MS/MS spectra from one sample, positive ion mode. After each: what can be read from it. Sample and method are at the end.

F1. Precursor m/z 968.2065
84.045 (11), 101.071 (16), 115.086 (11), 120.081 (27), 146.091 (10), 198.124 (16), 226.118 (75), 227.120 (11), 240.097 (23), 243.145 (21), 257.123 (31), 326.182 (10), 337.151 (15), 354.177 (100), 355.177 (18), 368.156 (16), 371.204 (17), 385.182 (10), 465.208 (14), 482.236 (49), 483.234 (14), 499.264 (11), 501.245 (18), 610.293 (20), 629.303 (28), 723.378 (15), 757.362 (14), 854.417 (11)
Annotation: Fragments with one fitting formula: 115.086 C5H11N2O+, 101.071 C4H9N2O+. Retention time: 266 s.

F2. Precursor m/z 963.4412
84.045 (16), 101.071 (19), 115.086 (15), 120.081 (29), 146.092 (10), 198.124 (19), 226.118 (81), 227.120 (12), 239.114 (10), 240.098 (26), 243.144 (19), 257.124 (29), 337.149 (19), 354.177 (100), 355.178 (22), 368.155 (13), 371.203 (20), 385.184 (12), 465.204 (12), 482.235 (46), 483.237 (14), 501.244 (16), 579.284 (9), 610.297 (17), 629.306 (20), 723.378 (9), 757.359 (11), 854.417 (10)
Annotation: Fragments with one fitting formula: 146.092 C5H12N3O2+, 115.086 C5H11N2O+, 101.071 C4H9N2O+, 84.045 C4H6NO+. Possible markers: 84.045 (glutamate or glutamine fragment). Retention time: 274 s.

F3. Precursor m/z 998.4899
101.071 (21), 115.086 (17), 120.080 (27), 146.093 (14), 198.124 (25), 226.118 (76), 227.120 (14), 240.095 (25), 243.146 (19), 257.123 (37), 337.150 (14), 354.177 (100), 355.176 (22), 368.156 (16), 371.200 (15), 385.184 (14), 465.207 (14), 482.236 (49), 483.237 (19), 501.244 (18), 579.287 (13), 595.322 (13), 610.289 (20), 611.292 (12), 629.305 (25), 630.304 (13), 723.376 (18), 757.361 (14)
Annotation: Fragments with one fitting formula: 115.086 C5H11N2O+, 101.071 C4H9N2O+. Retention time: 273 s.

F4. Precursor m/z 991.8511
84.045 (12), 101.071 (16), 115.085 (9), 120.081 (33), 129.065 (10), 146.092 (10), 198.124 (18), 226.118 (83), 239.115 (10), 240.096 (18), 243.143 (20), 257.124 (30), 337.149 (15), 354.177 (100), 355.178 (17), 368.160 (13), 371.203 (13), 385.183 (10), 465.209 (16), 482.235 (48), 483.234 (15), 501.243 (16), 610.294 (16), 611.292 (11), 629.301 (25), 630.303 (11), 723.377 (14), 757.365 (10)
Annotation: Fragments with one fitting formula: 146.092 C5H12N3O2+, 129.065 C5H9N2O2+, 101.071 C4H9N2O+, 84.045 C4H6NO+. Retention time: 272 s.

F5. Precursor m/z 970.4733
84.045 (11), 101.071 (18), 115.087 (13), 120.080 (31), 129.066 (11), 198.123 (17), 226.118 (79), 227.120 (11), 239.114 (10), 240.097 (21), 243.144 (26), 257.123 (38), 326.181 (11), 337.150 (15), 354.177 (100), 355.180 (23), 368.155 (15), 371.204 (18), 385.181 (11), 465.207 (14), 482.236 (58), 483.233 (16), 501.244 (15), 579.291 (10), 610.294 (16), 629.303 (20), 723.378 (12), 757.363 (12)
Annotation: Fragments with one fitting formula: 115.087 C5H11N2O+, 101.071 C4H9N2O+, 84.045 C4H6NO+. Retention time: 273 s.

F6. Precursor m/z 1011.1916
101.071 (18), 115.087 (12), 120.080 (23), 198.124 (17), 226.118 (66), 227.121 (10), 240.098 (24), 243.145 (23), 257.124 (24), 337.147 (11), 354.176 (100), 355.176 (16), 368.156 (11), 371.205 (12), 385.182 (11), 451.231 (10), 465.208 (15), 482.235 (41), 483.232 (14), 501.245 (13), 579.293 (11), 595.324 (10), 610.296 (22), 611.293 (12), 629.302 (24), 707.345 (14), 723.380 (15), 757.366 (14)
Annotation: Fragments with one fitting formula: 115.087 C5H11N2O+, 101.071 C4H9N2O+. Retention time: 274 s.

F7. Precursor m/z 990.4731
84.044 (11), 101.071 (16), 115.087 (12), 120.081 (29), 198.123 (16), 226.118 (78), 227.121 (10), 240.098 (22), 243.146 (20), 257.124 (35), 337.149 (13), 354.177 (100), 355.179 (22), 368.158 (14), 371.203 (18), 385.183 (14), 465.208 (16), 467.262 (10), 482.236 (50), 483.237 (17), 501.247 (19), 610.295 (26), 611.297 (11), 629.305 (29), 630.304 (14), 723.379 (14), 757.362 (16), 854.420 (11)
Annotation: Fragments with one fitting formula: 115.087 C5H11N2O+, 101.071 C4H9N2O+, 84.044 C4H6NO+. Retention time: 268 s.

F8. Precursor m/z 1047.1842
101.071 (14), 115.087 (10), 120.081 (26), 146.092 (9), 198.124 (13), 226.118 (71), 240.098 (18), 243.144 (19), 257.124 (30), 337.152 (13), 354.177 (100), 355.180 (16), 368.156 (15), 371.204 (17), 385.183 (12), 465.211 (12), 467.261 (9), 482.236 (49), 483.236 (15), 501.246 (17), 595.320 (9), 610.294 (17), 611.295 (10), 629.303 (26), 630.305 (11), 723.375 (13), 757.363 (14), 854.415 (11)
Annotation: Fragments with one fitting formula: 115.087 C5H11N2O+, 101.071 C4H9N2O+. Retention time: 268 s.

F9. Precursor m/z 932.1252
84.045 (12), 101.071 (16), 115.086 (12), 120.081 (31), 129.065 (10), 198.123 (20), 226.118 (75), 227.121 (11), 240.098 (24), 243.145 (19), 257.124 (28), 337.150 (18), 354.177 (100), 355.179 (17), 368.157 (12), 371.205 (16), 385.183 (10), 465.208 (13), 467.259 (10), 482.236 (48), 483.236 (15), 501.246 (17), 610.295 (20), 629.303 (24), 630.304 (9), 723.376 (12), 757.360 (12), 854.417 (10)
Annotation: Fragments with one fitting formula: 129.065 C5H9N2O2+, 115.086 C5H11N2O+, 101.071 C4H9N2O+, 84.045 C4H6NO+. Retention time: 266 s.

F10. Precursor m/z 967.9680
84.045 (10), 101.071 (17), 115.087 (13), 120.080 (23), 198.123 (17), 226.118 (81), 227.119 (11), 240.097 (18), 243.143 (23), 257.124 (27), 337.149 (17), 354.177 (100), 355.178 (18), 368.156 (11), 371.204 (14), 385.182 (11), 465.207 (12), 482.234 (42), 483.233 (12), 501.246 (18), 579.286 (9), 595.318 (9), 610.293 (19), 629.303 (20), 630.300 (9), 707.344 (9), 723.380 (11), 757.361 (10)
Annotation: Fragments with one fitting formula: 115.087 C5H11N2O+, 101.071 C4H9N2O+. Retention time: 273 s.

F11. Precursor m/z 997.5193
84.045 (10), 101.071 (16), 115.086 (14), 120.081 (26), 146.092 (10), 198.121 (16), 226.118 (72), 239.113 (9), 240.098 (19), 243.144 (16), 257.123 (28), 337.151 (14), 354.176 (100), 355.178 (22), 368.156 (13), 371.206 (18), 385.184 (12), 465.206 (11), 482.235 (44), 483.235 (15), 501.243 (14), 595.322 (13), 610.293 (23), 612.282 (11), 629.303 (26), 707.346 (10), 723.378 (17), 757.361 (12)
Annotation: Fragments with one fitting formula: 115.086 C5H11N2O+, 101.071 C4H9N2O+, 84.045 C4H6NO+. Retention time: 272 s.

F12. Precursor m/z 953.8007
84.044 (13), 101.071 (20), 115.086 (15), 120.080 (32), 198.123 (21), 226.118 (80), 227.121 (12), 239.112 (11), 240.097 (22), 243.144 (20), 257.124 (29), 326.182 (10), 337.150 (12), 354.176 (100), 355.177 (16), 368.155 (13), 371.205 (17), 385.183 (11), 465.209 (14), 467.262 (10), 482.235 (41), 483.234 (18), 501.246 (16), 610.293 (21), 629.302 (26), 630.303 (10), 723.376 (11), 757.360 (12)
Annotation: Fragments with one fitting formula: 115.086 C5H11N2O+, 101.071 C4H9N2O+, 84.044 C4H6NO+. Retention time: 271 s.

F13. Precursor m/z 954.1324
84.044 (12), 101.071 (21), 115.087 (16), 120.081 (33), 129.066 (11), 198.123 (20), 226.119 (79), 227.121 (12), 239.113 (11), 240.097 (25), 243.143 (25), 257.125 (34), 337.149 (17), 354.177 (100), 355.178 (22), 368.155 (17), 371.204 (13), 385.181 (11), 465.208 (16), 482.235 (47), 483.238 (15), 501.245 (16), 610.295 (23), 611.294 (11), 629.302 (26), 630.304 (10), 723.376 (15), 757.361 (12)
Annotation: Fragments with one fitting formula: 115.087 C5H11N2O+, 101.071 C4H9N2O+, 84.044 C4H6NO+. Retention time: 270 s.

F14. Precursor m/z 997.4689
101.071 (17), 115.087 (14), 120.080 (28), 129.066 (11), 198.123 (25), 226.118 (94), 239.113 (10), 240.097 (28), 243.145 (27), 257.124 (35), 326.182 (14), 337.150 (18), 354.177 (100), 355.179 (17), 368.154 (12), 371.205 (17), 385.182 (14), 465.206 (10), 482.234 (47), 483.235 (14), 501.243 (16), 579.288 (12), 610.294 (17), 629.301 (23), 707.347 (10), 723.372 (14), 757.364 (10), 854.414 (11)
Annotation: Fragments with one fitting formula: 115.087 C5H11N2O+, 101.071 C4H9N2O+. Retention time: 275 s.

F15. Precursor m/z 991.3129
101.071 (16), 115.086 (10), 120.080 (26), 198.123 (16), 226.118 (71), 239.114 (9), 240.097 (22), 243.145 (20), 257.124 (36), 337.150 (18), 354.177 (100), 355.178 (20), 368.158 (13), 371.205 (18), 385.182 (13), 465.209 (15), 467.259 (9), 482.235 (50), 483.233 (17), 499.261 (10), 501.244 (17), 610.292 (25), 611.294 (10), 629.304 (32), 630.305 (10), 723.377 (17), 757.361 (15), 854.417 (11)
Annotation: Fragments with one fitting formula: 115.086 C5H11N2O+, 101.071 C4H9N2O+. Retention time: 266 s.

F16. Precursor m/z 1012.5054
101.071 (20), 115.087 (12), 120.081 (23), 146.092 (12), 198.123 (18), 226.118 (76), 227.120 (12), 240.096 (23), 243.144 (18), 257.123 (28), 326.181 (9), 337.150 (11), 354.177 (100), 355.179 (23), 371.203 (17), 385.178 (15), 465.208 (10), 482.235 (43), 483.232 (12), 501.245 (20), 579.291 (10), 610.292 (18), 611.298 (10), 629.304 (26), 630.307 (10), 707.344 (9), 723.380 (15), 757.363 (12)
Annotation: Fragments with one fitting formula: 146.092 C5H12N3O2+, 115.087 C5H11N2O+, 101.071 C4H9N2O+. Retention time: 274 s.

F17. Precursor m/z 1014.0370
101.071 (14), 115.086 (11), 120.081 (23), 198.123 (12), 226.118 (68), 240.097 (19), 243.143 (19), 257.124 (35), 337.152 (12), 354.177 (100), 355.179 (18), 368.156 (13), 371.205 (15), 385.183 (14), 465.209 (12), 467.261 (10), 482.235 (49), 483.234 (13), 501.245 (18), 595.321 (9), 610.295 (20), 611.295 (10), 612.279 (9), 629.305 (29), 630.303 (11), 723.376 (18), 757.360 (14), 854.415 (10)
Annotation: Fragments with one fitting formula: 115.086 C5H11N2O+, 101.071 C4H9N2O+. Retention time: 267 s.

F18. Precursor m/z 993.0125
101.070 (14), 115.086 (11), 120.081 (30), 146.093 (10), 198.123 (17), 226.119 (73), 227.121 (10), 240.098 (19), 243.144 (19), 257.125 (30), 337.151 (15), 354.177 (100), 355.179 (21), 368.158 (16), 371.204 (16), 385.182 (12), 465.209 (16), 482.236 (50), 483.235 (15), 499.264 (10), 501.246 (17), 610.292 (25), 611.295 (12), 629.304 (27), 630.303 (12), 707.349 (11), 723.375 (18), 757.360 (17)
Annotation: Fragments with one fitting formula: 115.086 C5H11N2O+, 101.070 C4H9N2O+. Retention time: 268 s.

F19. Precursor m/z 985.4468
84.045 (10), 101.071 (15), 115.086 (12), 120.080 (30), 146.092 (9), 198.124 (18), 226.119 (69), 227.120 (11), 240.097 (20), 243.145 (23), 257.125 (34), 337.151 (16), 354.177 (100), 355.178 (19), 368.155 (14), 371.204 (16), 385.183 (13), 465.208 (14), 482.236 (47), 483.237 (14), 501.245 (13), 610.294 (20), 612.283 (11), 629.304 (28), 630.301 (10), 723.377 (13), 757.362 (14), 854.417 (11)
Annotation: Fragments with one fitting formula: 146.092 C5H12N3O2+, 115.086 C5H11N2O+, 101.071 C4H9N2O+. Retention time: 269 s.

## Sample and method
Source given for the study: food metagenome
Mass spectrometer: maXis
Study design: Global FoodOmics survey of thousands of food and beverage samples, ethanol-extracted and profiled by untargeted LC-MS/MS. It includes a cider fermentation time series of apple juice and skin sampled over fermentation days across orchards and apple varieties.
Run details: material: food; method: C18 reverse phase, positive ESI, maXis Impact HD; extract: ethanol-water
Dataset: GFOP - Food - Plate1-26;28
